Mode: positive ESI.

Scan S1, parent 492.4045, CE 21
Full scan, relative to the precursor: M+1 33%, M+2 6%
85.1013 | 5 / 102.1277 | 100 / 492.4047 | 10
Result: Ion formula probably C30H54NO4+. Confidence 0.73. Retention time: 717 s.
Peaks: 492.4047 C30H54NO4+ (precursor) | 102.1277 C6H16N+ | 85.1013 C6H13+

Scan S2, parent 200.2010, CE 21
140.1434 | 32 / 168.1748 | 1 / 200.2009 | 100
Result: Ion C12H26NO+, likely [M+H]+ of C12H25NO; structure open. Confidence 0.88. Retention time: 718 s.
Peaks: 200.2009 C12H26NO+ (precursor) | 168.1748 C11H22N+ (CH4O lost) | 140.1434 C9H18N+ (C3H8O lost)

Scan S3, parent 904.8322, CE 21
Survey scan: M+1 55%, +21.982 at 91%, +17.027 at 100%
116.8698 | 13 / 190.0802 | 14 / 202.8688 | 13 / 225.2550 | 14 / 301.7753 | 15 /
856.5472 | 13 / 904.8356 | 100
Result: Ion formula probably C57H110NO6+. This scan alone may not settle the call. Retention time: 720 s.

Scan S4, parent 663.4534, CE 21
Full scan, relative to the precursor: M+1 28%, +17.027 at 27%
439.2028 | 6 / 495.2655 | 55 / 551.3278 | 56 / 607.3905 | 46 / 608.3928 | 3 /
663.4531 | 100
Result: [M+H]+ of C42H63O4P, probably Tris(2,4-di-tert-butylphenyl)phosphate, CC(C)(C)c1ccc(OP(=O)(Oc2ccc(C(C)(C)C)cc2C(C)(C)C)Oc2ccc(C(C)(C)C)cc2C(C)(C)C)c(C(C)(C)C)c1. Confidence 0.81. Retention time: 724 s.
Peaks: 663.4531 C42H64O4P+ (precursor) | 607.3905 C38H56O4P+ (C4H8 lost) | 551.3278 C34H48O4P+ | 495.2655 C30H40O4P+ | 439.2028 C26H32O4P+
Structure candidates for C42H63O4P [M+H]+, most likely first: Tris(2,4-di-tert-butylphenyl)phosphate, CC(C)(C)c1ccc(OP(=O)(Oc2ccc(C(C)(C)C)cc2C(C)(C)C)Oc2ccc(C(C)(C)C)cc2C(C)(C)C)c(C(C)(C)C)c1 81% | not listed 19%

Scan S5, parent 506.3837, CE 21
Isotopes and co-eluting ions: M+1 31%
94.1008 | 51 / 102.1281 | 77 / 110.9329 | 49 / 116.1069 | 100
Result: Ion formula probably C30H52NO5+. Confidence 0.62. Retention time: 717 s.
Peaks: 116.1069 C6H14NO+ | 102.1281 C6H16N+

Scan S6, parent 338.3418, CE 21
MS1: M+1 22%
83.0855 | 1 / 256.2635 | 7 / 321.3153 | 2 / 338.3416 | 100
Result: Ion C22H44NO+, likely [M+H]+ of C22H43NO; structure open. Confidence 0.75. Retention time: 716 s.
Peaks: 338.3416 C22H44NO+ (precursor) | 321.3153 C22H41O+ (NH3 lost) | 256.2635 C16H34NO+ (C6H10 lost) | 83.0855 C6H11+
Structure candidates for C22H43NO [M+H]+, most likely first: N-cyclohexylhexadecanamide, CCCCCCCCCCCCCCCC(=O)NC1CCCCC1 11% | not listed 89%

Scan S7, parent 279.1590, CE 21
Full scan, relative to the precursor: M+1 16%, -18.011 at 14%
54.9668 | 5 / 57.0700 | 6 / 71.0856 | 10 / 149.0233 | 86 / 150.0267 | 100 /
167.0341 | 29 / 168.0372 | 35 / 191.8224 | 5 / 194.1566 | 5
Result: Ion C16H23O4+, likely [M+H]+ of C16H22O4; structure open. Some main peaks are unassigned, so the spectrum may be mixed. Retention time: 723 s.

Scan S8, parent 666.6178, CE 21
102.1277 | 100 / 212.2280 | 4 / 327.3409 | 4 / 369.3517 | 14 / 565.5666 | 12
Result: Ion formula probably C45H80NO2+. Confidence 0.78. The spectrum may be mixed. Retention time: 724 s.
Peaks: 369.3517 C27H45+

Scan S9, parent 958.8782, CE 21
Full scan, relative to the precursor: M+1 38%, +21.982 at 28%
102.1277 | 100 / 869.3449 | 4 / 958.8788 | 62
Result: Ion formula probably C61H116NO6+. This scan alone may not settle the call. Confidence 0.72. Retention time: 726 s.

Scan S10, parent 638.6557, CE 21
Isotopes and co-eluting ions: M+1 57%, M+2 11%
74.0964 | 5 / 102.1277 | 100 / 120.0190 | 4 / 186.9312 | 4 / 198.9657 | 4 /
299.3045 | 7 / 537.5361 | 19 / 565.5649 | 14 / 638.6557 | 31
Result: Ranked ion formulas (unconfirmed): C40H84N3O2+ 0.53. Assuming C40H84N3O2+: fragments: 565.5649 C36H73N2O2+, 537.5361 C34H69N2O2+, 102.1277 C6H16N+, 74.0964 C4H12N+. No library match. Retention time: 721 s.

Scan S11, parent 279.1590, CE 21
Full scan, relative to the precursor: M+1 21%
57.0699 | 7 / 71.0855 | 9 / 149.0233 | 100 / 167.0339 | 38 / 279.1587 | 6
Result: Tentatively MEHP, CCCCC(CC)COC(=O)c1ccccc1C(=O)O (C16H22O4, [M+H]+). Confidence 0.67. Retention time: 721 s.
Peaks: 279.1587 C16H23O4+ (precursor) | 167.0339 C8H7O4+ | 149.0233 C8H5O3+ | 71.0855 C5H11+ | 57.0699 C4H9+
Structure candidates for C16H22O4 [M+H]+, most likely first: MEHP, CCCCC(CC)COC(=O)c1ccccc1C(=O)O 67% | Octyl hydrogen phthalate, CCCCCCCCOC(=O)c1ccccc1C(=O)O 4% | not listed 29%

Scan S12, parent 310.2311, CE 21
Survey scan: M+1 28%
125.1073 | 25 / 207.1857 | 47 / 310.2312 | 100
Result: Tentatively N,N'-dicyclohexylthiomorpholine-4-carboximidamide, C1CCC(N=C(NC2CCCCC2)N2CCSCC2)CC1 (C17H31N3S, [M+H]+). This scan alone may not settle the call. Confidence 0.52. Retention time: 718 s.
Peaks: 310.2312 C17H32N3S+ (precursor) | 207.1857 C13H23N2+ | 125.1073 C7H13N2+
Structure candidates for C17H31N3S [M+H]+, most likely first: N,N'-dicyclohexylthiomorpholine-4-carboximidamide, C1CCC(N=C(NC2CCCCC2)N2CCSCC2)CC1 52% | not listed 48%

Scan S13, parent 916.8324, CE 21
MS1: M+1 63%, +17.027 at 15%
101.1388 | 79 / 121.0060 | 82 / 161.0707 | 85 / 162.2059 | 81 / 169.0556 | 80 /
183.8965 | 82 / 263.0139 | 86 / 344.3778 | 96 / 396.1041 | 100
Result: Ion formula probably C58H110NO6+. Some main peaks are unassigned, so the spectrum may be mixed. Retention time: 721 s.

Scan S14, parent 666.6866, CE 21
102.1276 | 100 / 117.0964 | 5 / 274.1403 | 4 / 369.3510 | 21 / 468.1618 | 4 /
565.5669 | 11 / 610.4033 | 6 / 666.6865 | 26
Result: Ranked ion formulas (unconfirmed): C42H88N3O2+ 0.11. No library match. The spectrum may be mixed. Retention time: 723 s.

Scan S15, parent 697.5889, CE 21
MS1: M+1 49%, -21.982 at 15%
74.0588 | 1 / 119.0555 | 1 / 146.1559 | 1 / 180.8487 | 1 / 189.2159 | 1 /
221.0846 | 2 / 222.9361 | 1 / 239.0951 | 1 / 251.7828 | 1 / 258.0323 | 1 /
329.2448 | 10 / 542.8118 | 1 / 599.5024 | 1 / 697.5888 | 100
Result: Probably CE 20:3, C47H78O2, as [M+Na]+. This ion alone may not settle the call. Confidence 0.85. Retention time: 727 s.
Peaks: 697.5888 C47H78NaO2+ (precursor) | 329.2448 C20H34NaO2+

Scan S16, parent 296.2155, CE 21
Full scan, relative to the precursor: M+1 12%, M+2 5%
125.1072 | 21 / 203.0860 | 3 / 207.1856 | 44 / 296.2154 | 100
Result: Ion formula probably C16H30N3S+. Confidence 0.52. Retention time: 722 s.
Peaks: 296.2154 C16H30N3S+ (precursor) | 207.1856 C13H23N2+ (C3H7NS lost) | 125.1072 C7H13N2+

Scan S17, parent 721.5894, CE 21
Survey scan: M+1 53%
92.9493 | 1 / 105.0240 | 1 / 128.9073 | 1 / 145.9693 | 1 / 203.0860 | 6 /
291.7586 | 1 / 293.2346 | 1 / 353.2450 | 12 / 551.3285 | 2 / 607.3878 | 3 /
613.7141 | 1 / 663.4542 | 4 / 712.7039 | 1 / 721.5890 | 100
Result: Tentatively the lipid CE 22:5 (C49H78O2, [M+Na]+). This ion alone may not settle the call. Confidence 0.64. Retention time: 725 s.
Peaks: 721.5890 C49H78NaO2+ (precursor) | 353.2450 C22H34NaO2+ | 203.0860 C16H11+

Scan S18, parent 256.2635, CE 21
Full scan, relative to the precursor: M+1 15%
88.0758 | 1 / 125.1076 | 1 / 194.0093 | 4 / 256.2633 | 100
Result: Composition C16H34NO+; not identified further. Possibly formed in the source. Retention time: 719 s.

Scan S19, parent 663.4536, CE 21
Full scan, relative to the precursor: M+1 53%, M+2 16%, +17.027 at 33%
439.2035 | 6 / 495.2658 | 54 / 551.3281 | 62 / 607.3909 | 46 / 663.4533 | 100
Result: [M+H]+ of C42H63O4P, probably Tris(2,4-di-tert-butylphenyl)phosphate, CC(C)(C)c1ccc(OP(=O)(Oc2ccc(C(C)(C)C)cc2C(C)(C)C)Oc2ccc(C(C)(C)C)cc2C(C)(C)C)c(C(C)(C)C)c1. Confidence 0.81. Retention time: 716 s.
Peaks: 663.4533 C42H64O4P+ (precursor) | 607.3909 C38H56O4P+ (C4H8 lost) | 551.3281 C34H48O4P+ | 495.2658 C30H40O4P+ | 439.2035 C26H32O4P+
Structure candidates for C42H63O4P [M+H]+, most likely first: Tris(2,4-di-tert-butylphenyl)phosphate, CC(C)(C)c1ccc(OP(=O)(Oc2ccc(C(C)(C)C)cc2C(C)(C)C)Oc2ccc(C(C)(C)C)cc2C(C)(C)C)c(C(C)(C)C)c1 81% | not listed 19%

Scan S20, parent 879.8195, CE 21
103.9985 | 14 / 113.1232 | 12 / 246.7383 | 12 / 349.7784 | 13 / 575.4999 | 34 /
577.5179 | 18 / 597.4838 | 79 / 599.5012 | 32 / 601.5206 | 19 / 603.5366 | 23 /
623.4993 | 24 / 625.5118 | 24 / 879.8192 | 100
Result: Ion formula probably C55H108NO6+. What was isolated is the M+1 isotope of that ion. The spectrum may be mixed. Retention time: 721 s.

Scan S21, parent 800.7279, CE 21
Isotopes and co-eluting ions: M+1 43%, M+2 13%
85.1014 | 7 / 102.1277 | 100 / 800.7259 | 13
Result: No formula scored well. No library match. Retention time: 723 s.

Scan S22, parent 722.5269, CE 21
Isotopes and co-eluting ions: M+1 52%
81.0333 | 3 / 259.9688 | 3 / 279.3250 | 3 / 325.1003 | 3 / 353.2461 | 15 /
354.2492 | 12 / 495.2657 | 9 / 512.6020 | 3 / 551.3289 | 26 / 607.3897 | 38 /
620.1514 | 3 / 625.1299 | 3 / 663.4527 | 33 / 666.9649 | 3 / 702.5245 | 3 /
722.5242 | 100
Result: Precursor loses C3H9N to 663.4527. No formula scored well. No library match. Retention time: 723 s.

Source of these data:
Sample origin: Homo sapiens; human cytomegalovirus
Instrument: Thermo Orbitrap Exploris 240
Treatment: HCMV infection with vehicle (water)
Material: cultured primary fibroblast cells
Time: 72 hours post infection
Strain: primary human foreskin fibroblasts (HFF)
Method: positive mode, reversed phase C18
Sample: dna synthesis inhibtor: H20 Time
Title: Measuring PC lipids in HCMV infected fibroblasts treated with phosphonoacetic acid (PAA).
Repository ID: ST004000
